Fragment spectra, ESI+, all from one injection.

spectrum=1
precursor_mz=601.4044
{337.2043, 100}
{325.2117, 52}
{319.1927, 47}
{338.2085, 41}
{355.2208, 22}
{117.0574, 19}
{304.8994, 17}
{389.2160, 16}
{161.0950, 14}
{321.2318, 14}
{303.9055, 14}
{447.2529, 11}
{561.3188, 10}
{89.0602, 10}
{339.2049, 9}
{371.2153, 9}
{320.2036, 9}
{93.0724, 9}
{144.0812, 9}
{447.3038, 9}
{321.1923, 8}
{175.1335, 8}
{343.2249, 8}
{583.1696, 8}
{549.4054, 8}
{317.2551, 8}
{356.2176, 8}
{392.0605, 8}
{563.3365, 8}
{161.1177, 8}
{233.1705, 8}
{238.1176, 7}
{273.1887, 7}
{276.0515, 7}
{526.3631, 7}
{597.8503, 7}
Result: By mass alone: 161.1177 C8H17O3+, 144.0812 C10H10N+, 89.0602 C4H9O2+. Elutes at 8.1 min.

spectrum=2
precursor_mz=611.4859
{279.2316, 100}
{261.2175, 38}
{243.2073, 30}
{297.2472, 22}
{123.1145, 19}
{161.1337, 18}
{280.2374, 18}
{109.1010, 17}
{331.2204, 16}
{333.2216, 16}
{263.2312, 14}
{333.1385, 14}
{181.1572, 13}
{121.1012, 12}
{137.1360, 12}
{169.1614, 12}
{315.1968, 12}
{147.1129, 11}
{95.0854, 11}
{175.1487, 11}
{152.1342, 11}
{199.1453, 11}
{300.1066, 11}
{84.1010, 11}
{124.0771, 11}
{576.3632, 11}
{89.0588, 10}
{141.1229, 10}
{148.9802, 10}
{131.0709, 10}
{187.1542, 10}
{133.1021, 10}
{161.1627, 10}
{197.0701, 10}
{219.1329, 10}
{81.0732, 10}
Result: Ion formula probably C36H67O7+. This ion alone may not settle the call. Much of the strong signal is not assigned to this ion. Elutes at 7.8 min.

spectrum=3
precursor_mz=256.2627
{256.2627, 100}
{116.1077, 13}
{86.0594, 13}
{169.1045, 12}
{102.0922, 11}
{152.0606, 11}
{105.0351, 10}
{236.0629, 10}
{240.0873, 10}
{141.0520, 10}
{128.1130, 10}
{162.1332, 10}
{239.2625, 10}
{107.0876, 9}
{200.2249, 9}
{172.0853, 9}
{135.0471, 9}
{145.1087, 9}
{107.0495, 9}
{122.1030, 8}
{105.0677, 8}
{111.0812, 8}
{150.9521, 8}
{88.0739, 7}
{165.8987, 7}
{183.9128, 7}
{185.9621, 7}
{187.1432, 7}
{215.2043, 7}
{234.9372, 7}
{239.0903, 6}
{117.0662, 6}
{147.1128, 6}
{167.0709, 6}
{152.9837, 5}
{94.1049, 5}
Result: Peaks explained: 116.1077 C6H14NO+, 111.0812 C7H11O+, 102.0922 C5H12NO+, 86.0594 C4H8NO+. Ion formula probably C16H34NO+. Elutes at 7.8 min.

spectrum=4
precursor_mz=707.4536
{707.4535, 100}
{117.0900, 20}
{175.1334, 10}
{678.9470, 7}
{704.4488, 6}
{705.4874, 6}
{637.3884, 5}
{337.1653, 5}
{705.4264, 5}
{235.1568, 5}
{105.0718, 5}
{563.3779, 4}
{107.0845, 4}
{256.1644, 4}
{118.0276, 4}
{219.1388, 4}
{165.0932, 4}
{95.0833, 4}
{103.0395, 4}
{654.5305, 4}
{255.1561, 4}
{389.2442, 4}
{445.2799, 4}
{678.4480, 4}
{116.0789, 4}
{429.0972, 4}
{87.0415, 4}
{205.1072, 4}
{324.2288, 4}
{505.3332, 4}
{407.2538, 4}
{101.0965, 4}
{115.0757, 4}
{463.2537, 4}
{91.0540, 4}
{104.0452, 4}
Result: By mass alone: 115.0757 C6H11O2+, 103.0395 C4H7O3+, 101.0965 C6H13O+. Elutes at 8.1 min.

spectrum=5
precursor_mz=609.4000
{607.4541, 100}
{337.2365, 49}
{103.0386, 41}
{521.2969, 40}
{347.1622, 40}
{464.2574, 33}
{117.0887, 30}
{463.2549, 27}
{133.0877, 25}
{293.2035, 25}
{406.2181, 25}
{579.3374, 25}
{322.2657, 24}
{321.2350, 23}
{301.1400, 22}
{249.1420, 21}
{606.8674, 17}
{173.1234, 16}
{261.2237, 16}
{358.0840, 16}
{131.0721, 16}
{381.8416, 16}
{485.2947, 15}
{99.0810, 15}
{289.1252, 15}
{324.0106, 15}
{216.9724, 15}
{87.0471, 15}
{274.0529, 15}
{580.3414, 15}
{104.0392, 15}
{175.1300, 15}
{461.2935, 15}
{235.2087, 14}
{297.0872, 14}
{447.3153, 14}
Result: By mass alone: 103.0386 C4H7O3+, 99.0810 C6H11O+. Elutes at 7.5 min.

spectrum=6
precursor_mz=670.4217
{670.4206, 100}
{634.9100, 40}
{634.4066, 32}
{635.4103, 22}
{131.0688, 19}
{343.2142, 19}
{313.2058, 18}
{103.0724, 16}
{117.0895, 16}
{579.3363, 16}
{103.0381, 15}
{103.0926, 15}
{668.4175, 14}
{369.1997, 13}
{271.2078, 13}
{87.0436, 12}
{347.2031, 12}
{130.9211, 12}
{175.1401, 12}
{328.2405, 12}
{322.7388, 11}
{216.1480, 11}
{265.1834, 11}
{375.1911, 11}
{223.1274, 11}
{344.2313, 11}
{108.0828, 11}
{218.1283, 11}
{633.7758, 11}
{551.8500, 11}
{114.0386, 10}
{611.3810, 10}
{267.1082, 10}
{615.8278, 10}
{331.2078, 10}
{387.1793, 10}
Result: By mass alone: 103.0381 C4H7O3+, 87.0436 C4H7O2+. Elutes at 8.0 min.

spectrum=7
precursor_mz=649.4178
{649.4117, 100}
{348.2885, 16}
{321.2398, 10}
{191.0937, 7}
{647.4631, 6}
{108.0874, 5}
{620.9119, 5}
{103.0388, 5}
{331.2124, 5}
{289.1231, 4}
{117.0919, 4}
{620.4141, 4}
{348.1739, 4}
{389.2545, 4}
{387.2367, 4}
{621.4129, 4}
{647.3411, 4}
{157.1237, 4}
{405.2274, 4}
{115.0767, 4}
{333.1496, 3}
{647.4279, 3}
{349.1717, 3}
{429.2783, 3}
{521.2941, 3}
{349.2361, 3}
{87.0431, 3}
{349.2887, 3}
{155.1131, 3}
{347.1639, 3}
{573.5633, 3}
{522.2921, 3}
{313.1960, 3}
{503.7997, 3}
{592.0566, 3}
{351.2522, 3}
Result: By mass alone: 103.0388 C4H7O3+, 87.0431 C4H7O2+. Elutes at 7.7 min.

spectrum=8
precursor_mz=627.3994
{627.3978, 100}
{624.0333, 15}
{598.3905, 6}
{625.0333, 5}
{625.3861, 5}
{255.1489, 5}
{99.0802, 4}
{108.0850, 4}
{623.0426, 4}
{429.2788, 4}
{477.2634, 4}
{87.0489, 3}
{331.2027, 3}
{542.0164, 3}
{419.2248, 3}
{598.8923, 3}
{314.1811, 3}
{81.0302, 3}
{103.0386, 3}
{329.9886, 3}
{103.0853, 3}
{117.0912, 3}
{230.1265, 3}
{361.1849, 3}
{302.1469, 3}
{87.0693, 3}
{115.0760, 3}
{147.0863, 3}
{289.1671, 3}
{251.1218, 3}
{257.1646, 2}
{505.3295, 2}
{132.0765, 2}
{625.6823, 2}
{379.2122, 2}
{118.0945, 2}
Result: By mass alone: 117.0912 C6H13O2+, 103.0853 C4H11N2O+, 103.0386 C4H7O3+. Elutes at 7.7 min.

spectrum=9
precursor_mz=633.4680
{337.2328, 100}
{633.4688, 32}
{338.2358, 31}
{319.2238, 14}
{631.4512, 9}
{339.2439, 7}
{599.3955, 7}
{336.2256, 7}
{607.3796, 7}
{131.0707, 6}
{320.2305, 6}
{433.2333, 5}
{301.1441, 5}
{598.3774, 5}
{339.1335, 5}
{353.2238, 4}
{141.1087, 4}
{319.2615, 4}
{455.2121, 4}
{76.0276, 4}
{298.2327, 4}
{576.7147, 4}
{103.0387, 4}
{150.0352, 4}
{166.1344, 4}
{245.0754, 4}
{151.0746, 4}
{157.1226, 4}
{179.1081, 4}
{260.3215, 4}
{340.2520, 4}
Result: Ion formula probably C36H66NaO7+. Elutes at 7.8 min.

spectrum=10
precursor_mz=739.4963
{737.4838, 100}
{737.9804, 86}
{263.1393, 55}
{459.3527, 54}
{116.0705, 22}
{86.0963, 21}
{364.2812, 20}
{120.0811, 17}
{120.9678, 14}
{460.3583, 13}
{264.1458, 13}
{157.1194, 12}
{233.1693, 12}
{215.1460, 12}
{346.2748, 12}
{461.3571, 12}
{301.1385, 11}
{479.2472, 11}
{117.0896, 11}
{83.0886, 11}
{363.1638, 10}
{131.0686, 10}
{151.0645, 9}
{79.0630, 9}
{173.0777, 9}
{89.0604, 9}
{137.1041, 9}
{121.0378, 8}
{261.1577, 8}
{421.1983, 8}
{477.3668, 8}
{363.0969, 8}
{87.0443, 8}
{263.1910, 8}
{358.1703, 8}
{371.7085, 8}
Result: By mass alone: 120.0811 C8H10N+, 116.0705 C5H10NO2+, 86.0963 C5H12N+. Elutes at 7.8 min.

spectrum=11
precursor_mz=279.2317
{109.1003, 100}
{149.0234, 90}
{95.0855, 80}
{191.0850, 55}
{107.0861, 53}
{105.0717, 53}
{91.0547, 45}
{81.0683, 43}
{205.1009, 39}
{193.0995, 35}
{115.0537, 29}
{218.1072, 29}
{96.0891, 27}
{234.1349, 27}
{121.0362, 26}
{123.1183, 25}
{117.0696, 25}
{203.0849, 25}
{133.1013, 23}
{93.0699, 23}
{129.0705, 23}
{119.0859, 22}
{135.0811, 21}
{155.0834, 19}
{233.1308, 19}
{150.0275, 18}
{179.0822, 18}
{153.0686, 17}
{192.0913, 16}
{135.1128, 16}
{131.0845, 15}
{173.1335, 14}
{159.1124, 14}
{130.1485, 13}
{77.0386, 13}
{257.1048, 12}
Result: Ion formula C18H31O2+; adduct and structure open. A better scan would help confirm this. Much of the strong signal is not assigned to this ion. Elutes at 7.7 min.

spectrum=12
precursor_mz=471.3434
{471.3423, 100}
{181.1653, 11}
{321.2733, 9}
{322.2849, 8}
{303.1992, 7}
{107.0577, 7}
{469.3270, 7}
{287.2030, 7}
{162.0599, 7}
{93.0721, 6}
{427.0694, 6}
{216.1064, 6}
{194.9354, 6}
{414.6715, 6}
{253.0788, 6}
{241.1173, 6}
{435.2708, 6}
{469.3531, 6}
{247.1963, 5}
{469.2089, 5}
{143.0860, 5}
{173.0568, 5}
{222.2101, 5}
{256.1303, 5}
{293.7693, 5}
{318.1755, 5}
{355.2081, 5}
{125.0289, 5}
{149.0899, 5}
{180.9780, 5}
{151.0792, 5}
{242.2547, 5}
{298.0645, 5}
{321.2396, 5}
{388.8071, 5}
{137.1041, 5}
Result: Ion formula probably C30H47O4+. A better scan would help confirm this. Elutes at 7.8 min.

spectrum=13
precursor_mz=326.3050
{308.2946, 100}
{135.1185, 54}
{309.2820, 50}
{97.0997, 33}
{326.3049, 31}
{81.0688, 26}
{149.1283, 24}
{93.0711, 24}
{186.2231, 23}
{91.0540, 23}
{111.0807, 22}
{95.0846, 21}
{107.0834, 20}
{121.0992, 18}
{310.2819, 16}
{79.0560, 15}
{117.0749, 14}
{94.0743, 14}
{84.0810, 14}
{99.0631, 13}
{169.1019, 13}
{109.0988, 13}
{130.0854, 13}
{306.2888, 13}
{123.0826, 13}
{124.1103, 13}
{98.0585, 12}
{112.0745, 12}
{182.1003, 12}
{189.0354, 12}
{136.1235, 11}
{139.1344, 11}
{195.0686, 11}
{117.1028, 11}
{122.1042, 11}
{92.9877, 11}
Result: Losses from the precursor: H2O to 308.2946. Ion formula C20H40NO2+; adduct and structure open. Elutes at 7.6 min.

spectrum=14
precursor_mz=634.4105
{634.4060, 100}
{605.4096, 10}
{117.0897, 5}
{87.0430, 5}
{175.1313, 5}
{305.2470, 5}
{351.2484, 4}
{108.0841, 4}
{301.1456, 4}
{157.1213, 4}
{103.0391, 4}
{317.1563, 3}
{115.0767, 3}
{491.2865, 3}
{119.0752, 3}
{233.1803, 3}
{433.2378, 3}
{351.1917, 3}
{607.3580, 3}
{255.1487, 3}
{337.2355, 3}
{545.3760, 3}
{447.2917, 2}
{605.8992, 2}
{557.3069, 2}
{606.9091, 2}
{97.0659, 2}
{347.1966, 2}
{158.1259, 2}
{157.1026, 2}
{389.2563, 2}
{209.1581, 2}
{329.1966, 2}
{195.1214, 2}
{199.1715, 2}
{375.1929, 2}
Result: By mass alone: 103.0391 C4H7O3+, 87.0430 C4H7O2+. Elutes at 7.9 min.

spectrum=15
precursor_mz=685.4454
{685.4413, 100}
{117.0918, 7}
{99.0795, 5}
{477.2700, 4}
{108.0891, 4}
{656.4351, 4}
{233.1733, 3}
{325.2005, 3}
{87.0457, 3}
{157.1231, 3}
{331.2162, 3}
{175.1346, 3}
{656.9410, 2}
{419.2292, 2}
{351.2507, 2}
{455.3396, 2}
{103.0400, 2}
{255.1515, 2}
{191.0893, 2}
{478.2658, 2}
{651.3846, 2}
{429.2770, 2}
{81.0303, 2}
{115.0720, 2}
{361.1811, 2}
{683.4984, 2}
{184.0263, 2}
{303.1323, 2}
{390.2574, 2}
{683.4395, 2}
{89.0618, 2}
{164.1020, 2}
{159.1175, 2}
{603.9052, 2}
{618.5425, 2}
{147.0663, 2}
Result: By mass alone: 159.1175 C12H15+, 157.1231 C9H17O2+, 117.0918 C6H13O2+. Elutes at 8.1 min.

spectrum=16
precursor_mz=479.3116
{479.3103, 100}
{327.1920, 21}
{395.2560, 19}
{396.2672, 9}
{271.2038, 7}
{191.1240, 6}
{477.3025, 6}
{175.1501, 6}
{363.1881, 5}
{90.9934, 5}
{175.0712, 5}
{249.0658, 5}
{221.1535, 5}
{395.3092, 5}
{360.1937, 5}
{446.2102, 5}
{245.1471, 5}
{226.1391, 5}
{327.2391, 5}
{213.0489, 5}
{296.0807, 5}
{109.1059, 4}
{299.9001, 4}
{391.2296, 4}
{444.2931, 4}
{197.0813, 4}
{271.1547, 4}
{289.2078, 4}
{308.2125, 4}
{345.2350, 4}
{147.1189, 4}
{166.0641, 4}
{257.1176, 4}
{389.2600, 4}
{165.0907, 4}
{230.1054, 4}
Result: Ion formula probably C29H44NaO4+. A better scan would help confirm this. Elutes at 7.6 min.

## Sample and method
Organism or sample type: Mus musculus
Mass spectrometer: maXis
Material: feces
Treatment: drinking water only (control)
Method: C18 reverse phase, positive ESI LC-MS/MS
Treatment stage: Post-treatment
Time: day after treatment: d10
Tags: Metabolomics
